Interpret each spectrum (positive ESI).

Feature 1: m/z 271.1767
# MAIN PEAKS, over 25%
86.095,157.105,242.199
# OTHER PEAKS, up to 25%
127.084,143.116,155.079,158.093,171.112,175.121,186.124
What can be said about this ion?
The ion is C12H23N4O3+. A better scan would help confirm this. Some main peaks are unassigned, so the spectrum may be mixed. Observed at 1.5 min.

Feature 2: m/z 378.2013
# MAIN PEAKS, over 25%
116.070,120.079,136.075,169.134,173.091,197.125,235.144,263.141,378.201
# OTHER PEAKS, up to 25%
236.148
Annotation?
Assigned ions: 235.144 C13H19N2O2+, 173.091 C7H13N2O3+, 136.075 C8H10NO+. Tentatively Tyr-Val-Pro, CC(C)C(NC(=O)C(N)Cc1ccc(O)cc1)C(=O)N1CCCC1C(=O)O or a related isomer (C19H27N3O5, [M+H]+). Confidence 0.63. Observed at 1.5 min.
Candidates for C19H27N3O5 [M+H]+, with the chance of each: Tyr-Val-Pro, CC(C)C(NC(=O)C(N)Cc1ccc(O)cc1)C(=O)N1CCCC1C(=O)O 0.63; Val-Tyr-Pro, CC(C)C(N)C(=O)NC(Cc1ccc(O)cc1)C(=O)N1CCCC1C(=O)O 0.06; something else 0.31

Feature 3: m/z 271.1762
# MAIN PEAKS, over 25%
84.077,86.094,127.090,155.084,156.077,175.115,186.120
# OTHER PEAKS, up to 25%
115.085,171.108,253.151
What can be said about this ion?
The ion is C12H23N4O3+. A better scan would help confirm this. Some main peaks are unassigned, so the spectrum may be mixed. Observed at 1.5 min.

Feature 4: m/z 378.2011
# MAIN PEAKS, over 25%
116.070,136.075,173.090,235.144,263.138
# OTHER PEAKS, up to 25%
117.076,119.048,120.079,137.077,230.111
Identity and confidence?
Tentatively Tyr-Val-Pro, CC(C)C(NC(=O)C(N)Cc1ccc(O)cc1)C(=O)N1CCCC1C(=O)O or a related isomer (C19H27N3O5, [M+H]+). Likely class: Carboxylic acids and derivatives. Confidence 0.68. Observed at 1.5 min.
Candidates for C19H27N3O5 [M+H]+, with the chance of each: Tyr-Val-Pro, CC(C)C(NC(=O)C(N)Cc1ccc(O)cc1)C(=O)N1CCCC1C(=O)O 0.68; Val-Tyr-Pro, CC(C)C(N)C(=O)NC(Cc1ccc(O)cc1)C(=O)N1CCCC1C(=O)O 0.12; something else 0.20

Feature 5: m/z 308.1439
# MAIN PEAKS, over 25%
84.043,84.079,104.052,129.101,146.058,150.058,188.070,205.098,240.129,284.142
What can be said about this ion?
Small ions: 84.079 C5H10N+. Possible markers: 84.079 (lysine or pipecolate immonium). Observed at 1.5 min.

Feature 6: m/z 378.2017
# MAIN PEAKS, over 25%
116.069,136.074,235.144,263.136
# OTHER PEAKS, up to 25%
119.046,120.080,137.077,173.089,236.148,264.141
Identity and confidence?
Fragment formulas: 263.136 C14H19N2O3+, 235.144 C13H19N2O2+, 136.074 C8H10NO+, 116.069 C5H10NO2+. Tentatively Tyr-Val-Pro, CC(C)C(NC(=O)C(N)Cc1ccc(O)cc1)C(=O)N1CCCC1C(=O)O or a related isomer (C19H27N3O5, [M+H]+). Likely class: Carboxylic acids and derivatives. Confidence 0.70. Observed at 1.5 min.
Candidates for C19H27N3O5 [M+H]+, with the chance of each: Tyr-Val-Pro, CC(C)C(NC(=O)C(N)Cc1ccc(O)cc1)C(=O)N1CCCC1C(=O)O 0.70; Val-Tyr-Pro, CC(C)C(N)C(=O)NC(Cc1ccc(O)cc1)C(=O)N1CCCC1C(=O)O 0.12; something else 0.18

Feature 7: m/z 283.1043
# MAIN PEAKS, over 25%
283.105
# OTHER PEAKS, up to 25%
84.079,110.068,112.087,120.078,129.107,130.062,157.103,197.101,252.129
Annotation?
The ion is C14H16N2NaO3+. Another ion of the same compound would help confirm this. Observed at 1.5 min.

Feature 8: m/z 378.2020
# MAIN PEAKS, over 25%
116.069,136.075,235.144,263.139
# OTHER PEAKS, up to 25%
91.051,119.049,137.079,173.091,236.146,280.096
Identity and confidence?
Fragment formulas: 235.144 C13H19N2O2+, 136.075 C8H10NO+, 116.069 C5H10NO2+. Tentatively Tyr-Val-Pro, CC(C)C(NC(=O)C(N)Cc1ccc(O)cc1)C(=O)N1CCCC1C(=O)O or a related isomer (C19H27N3O5, [M+H]+). Confidence 0.52. Observed at 1.5 min.
Candidates for C19H27N3O5 [M+H]+, with the chance of each: Val-Tyr-Pro, CC(C)C(N)C(=O)NC(Cc1ccc(O)cc1)C(=O)N1CCCC1C(=O)O 0.27; Tyr-Val-Pro, CC(C)C(NC(=O)C(N)Cc1ccc(O)cc1)C(=O)N1CCCC1C(=O)O 0.20; something else 0.53

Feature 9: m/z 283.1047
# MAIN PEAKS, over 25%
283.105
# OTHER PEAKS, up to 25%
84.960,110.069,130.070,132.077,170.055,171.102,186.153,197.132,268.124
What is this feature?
The ion is C14H16N2NaO3+. Another ion of the same compound would help confirm this. Observed at 1.5 min.

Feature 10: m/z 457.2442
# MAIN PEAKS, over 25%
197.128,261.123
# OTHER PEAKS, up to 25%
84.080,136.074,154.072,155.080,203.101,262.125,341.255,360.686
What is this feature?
Fragment formulas: 261.123 C14H17N2O3+, 197.128 C10H17N2O2+. Tentatively Mabetailiamide, CC(C)C1NC(=O)C2CCCN2C(=O)C(Cc2ccc(O)cc2)NC(=O)C2CCCN2C1=O or a related isomer (C24H32N4O5, [M+H]+). Likely class: Carboxylic acids and derivatives. Confidence 0.57. Observed at 1.5 min.
Candidates for C24H32N4O5 [M+H]+, with the chance of each: Mabetailiamide, CC(C)C1NC(=O)C2CCCN2C(=O)C(Cc2ccc(O)cc2)NC(=O)C2CCCN2C1=O 0.57; something else 0.43

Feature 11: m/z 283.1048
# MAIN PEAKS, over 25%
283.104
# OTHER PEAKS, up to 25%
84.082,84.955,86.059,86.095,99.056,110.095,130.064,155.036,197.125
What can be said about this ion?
The ion is C14H16N2NaO3+. Another ion of the same compound would help confirm this. Observed at 1.6 min.

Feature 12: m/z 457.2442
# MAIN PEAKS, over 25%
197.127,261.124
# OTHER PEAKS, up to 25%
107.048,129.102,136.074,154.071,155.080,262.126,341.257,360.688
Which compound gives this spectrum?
Tentatively Mabetailiamide, CC(C)C1NC(=O)C2CCCN2C(=O)C(Cc2ccc(O)cc2)NC(=O)C2CCCN2C1=O or a related isomer (C24H32N4O5, [M+H]+). Likely class: Carboxylic acids and derivatives. Confidence 0.58. Observed at 1.6 min.
Candidates for C24H32N4O5 [M+H]+, with the chance of each: Mabetailiamide, CC(C)C1NC(=O)C2CCCN2C(=O)C(Cc2ccc(O)cc2)NC(=O)C2CCCN2C1=O 0.58; something else 0.42

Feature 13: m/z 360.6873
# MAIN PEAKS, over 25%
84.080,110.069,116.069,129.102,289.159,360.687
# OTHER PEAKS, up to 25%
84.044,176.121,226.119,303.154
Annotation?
Small ions: 84.080 C5H10N+. Possible markers: 84.080 (lysine or pipecolate immonium). Observed at 1.6 min.

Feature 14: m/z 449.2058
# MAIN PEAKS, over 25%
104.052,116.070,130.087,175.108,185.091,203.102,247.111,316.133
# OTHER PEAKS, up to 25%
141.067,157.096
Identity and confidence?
Main product ions: 247.111 C10H19N2O3S+, 203.102 C8H15N2O4+, 185.091 C8H13N2O3+, 130.087 C6H12NO2+, 116.070 C5H10NO2+, 104.052 C4H10NS+. [M+H]+ of C18H32N4O7S; probably CSCCC(NC(=O)C(NC(=O)C(N)C(C)O)C(C)O)C(=O)N1CCCC1C(=O)O or a near isomer. Likely class: Carboxylic acids and derivatives. Confidence 0.77. Observed at 1.6 min.
Candidates for C18H32N4O7S [M+H]+, with the chance of each: CSCCC(NC(=O)C(NC(=O)C(N)C(C)O)C(C)O)C(=O)N1CCCC1C(=O)O 0.77; something else 0.23

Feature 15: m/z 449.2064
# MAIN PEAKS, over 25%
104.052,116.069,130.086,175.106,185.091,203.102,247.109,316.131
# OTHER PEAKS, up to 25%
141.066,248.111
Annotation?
Main product ions: 316.131 C13H22N3O4S+, 247.109 C10H19N2O3S+, 203.102 C8H15N2O4+, 175.106 C7H15N2O3+, 130.086 C6H12NO2+, 104.052 C4H10NS+. [M+H]+ of C18H32N4O7S; probably CSCCC(NC(=O)C(NC(=O)C(N)C(C)O)C(C)O)C(=O)N1CCCC1C(=O)O or a near isomer. Likely class: Carboxylic acids and derivatives. Confidence 0.78. Observed at 1.6 min.
Candidates for C18H32N4O7S [M+H]+, with the chance of each: CSCCC(NC(=O)C(NC(=O)C(N)C(C)O)C(C)O)C(=O)N1CCCC1C(=O)O 0.78; something else 0.22

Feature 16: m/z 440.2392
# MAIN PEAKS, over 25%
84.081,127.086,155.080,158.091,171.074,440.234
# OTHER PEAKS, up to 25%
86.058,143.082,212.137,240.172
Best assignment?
Small ions: 84.081 C5H10N+. Possible markers: 84.081 (lysine or pipecolate immonium). Observed at 1.6 min.

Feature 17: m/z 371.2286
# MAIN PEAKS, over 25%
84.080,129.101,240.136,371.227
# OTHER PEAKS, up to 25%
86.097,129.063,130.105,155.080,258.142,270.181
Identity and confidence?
Ion formula probably C17H31N4O5+. Confidence 0.57. Observed at 1.6 min.

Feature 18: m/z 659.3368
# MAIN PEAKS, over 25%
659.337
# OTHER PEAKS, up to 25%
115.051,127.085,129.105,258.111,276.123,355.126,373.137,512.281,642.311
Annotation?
Precursor loses NH3 to 642.311. Formula candidates: C31H51N2O13+ (86% of fragment height). Observed at 1.6 min.

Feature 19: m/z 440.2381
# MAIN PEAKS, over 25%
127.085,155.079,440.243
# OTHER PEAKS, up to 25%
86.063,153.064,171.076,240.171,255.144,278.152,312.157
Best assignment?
No annotation. Observed at 1.6 min.

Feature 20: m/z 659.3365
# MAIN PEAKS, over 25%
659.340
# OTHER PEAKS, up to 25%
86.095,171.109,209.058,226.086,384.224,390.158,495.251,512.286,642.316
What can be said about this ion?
Small ions: 86.095 C5H12N+. Observed at 1.6 min.

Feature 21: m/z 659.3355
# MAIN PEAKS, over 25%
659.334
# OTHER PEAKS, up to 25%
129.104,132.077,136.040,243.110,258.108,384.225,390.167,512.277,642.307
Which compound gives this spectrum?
Precursor loses NH3 to 642.307. C27H47N8O11+; most likely C27H46N8O11 as [M+H]+. No structure assigned. Likely class: Polypeptides. A better scan would help confirm this. Confidence 0.87. Observed at 1.7 min.

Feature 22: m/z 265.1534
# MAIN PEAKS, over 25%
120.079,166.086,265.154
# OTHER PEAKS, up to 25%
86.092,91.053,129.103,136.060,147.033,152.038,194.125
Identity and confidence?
Ion formula probably C14H21N2O3+. Confidence 0.58. Observed at 1.7 min.

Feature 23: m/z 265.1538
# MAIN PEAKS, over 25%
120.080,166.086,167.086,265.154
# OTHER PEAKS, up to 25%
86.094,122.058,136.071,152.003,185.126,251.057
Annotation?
C14H21N2O3+; most likely C14H20N2O3 as [M+H]+. No structure assigned. A better scan would help confirm this. Confidence 0.89. Observed at 1.7 min.
Candidates for C14H20N2O3 [M+H]+, with the chance of each: 2-(5-aminopentanoylamino)-3-phenylpropanoic acid, NCCCCC(=O)NC(Cc1ccccc1)C(=O)O 0.18; Valylphenylalanine, CC(C)C(N)C(=O)NC(Cc1ccccc1)C(=O)O 0.04; something else 0.78

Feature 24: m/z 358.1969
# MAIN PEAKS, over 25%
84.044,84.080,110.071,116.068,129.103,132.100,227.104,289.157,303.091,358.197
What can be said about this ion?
Ion formula probably C16H28N3O6+. A better scan would help confirm this. Confidence 0.81. Observed at 1.8 min.
Candidates for C16H27N3O6 [M+H]+, with the chance of each: Ile-Glu-Pro, CCC(C)C(N)C(=O)NC(CCC(=O)O)C(=O)N1CCCC1C(=O)O 0.06; Leu-Glu-Pro, CC(C)CC(N)C(=O)NC(CCC(=O)O)C(=O)N1CCCC1C(=O)O 0.06; Glu-Ile-Pro, CCC(C)C(NC(=O)C(N)CCC(=O)O)C(=O)N1CCCC1C(=O)O 0.05; Glu-Leu-Pro, CC(C)CC(NC(=O)C(N)CCC(=O)O)C(=O)N1CCCC1C(=O)O 0.04; CCC(C)C(NC(=O)CCC(N)C(=O)N1CCCC1C(=O)O)C(=O)O (in silico) 0.03; something else 0.76

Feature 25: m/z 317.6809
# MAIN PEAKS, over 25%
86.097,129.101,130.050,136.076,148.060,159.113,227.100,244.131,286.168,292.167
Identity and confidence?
Small ions: 86.097 C5H12N+. Possible markers: 86.097 (leucine or isoleucine immonium). Observed at 1.8 min.

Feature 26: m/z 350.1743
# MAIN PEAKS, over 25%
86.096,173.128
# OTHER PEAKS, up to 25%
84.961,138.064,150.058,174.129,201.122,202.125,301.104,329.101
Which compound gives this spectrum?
Main product ions: 201.122 C9H17N2O3+, 173.128 C8H17N2O2+, 86.096 C5H12N+. C14H28N3O5S+; most likely C14H27N3O5S as [M+H]+. No structure assigned. Confidence 0.87. Observed at 1.8 min.
Candidates for C14H27N3O5S [M+H]+, with the chance of each: Leu-Ser-Met, CSCCC(NC(=O)C(CO)NC(=O)C(N)CC(C)C)C(=O)O 0.15; Ser-Ile-Met, CCC(C)C(NC(=O)C(N)CO)C(=O)NC(CCSC)C(=O)O 0.08; Ser-Leu-Met, CSCCC(NC(=O)C(CC(C)C)NC(=O)C(N)CO)C(=O)O 0.07; Ile-Ser-Met, CCC(C)C(N)C(=O)NC(CO)C(=O)NC(CCSC)C(=O)O 0.06; Thr-Val-Met, CSCCC(NC(=O)C(NC(=O)C(N)C(C)O)C(C)C)C(=O)O 0.03; something else 0.61

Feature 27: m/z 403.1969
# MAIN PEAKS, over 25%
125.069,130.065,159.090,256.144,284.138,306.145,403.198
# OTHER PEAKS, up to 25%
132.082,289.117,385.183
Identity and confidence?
Peaks explained: 284.138 C16H18N3O2+, 256.144 C15H18N3O+. Tentatively CC(O)C(NC(=O)C(Cc1c[nH]c2ccccc12)NC(=O)C1CCCN1)C(=O)O or a related isomer (C20H26N4O5, [M+H]+). Confidence 0.66. Observed at 1.8 min.
Candidates for C20H26N4O5 [M+H]+, with the chance of each: CC(O)C(NC(=O)C(Cc1c[nH]c2ccccc12)NC(=O)C1CCCN1)C(=O)O 0.66; something else 0.34

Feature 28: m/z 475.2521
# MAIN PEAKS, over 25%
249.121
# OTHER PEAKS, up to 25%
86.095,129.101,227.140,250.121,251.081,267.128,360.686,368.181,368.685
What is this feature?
The ion is C22H36N4NaO6+. A better scan would help confirm this. Confidence 0.92. Observed at 1.8 min.

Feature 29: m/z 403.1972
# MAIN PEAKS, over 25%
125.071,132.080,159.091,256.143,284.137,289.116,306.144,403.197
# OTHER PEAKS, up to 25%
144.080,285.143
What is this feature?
Fragments: 306.144 C15H20N3O4+, 289.116 C15H17N2O4+, 284.137 C16H18N3O2+, 256.143 C15H18N3O+, 159.091 C10H11N2+, 125.071 C6H9N2O+. Tentatively CC(O)C(NC(=O)C(Cc1c[nH]c2ccccc12)NC(=O)C1CCCN1)C(=O)O or a related isomer (C20H26N4O5, [M+H]+). Likely class: Carboxylic acids and derivatives. Confidence 0.67. Observed at 1.9 min.
Candidates for C20H26N4O5 [M+H]+, with the chance of each: CC(O)C(NC(=O)C(Cc1c[nH]c2ccccc12)NC(=O)C1CCCN1)C(=O)O 0.67; something else 0.33

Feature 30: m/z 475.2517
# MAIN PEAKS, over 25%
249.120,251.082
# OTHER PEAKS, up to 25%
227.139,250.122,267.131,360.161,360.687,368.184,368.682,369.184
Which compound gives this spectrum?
The ion is C22H36N4NaO6+. A better scan would help confirm this. Confidence 0.92. Observed at 1.9 min.

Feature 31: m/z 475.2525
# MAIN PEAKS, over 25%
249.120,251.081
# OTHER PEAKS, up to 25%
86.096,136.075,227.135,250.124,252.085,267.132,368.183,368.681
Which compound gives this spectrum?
The ion is C22H36N4NaO6+. A better scan would help confirm this. Confidence 0.93. Observed at 1.9 min.

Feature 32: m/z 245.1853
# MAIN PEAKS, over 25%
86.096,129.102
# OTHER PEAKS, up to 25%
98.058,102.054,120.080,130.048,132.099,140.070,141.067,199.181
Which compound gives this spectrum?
Precursor loses CH2O2 to 199.181. Fragment formulas: 199.181 C11H23N2O+, 102.054 C4H8NO2+, 86.096 C5H12N+. C12H25N2O3+; most likely C12H24N2O3 as [M+H]+. No structure assigned. Likely class: Carboxylic acids and derivatives. Confidence 0.89. Observed at 1.9 min.
Candidates for C12H24N2O3 [M+H]+, with the chance of each: Leucylleucine, CC(C)CC(N)C(=O)NC(CC(C)C)C(=O)O 0.13; H-Leu-Ile-OH, CCC(C)C(NC(=O)C(N)CC(C)C)C(=O)O 0.05; something else 0.82

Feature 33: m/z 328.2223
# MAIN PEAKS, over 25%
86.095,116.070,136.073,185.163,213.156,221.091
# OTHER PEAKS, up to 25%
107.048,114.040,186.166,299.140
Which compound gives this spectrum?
Main product ions: 185.163 C10H21N2O+, 116.070 C5H10NO2+, 86.095 C5H12N+. Tentatively Ile-Val-Pro, CCC(C)C(N)C(=O)NC(C(=O)N1CCCC1C(=O)O)C(C)C or a related isomer (C16H29N3O4, [M+H]+). Confidence 0.51. Observed at 1.9 min.
Candidates for C16H29N3O4 [M+H]+, with the chance of each: Val-Leu-Pro, CC(C)CC(NC(=O)C(N)C(C)C)C(=O)N1CCCC1C(=O)O 0.17; Val-Ile-Pro, CCC(C)C(NC(=O)C(N)C(C)C)C(=O)N1CCCC1C(=O)O 0.11; Ile-Val-Pro, CCC(C)C(N)C(=O)NC(C(=O)N1CCCC1C(=O)O)C(C)C 0.09; Leu-Val-Pro, CC(C)CC(N)C(=O)NC(C(=O)N1CCCC1C(=O)O)C(C)C 0.07; something else 0.56

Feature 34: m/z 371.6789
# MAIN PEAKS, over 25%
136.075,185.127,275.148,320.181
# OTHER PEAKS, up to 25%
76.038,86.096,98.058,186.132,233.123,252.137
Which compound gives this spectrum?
Small ions: 86.096 C5H12N+, 76.038 C2H6NO2+. Possible markers: 86.096 (leucine or isoleucine immonium). Observed at 1.9 min.

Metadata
Species named by the depositors: Homo sapiens
Instrument: maXis
Preparation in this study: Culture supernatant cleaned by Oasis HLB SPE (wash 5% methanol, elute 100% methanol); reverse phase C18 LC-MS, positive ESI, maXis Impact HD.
Strain: Clostridium bolteae WAL-14578
Extract: SPE, 100% methanol elution
Setting: anaerobic
Method: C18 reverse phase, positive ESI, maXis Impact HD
Medium: brain heart infusion broth
Material: culture supernatant
Title: HMP cultures full set
Keywords: bacteria, cultures, gut
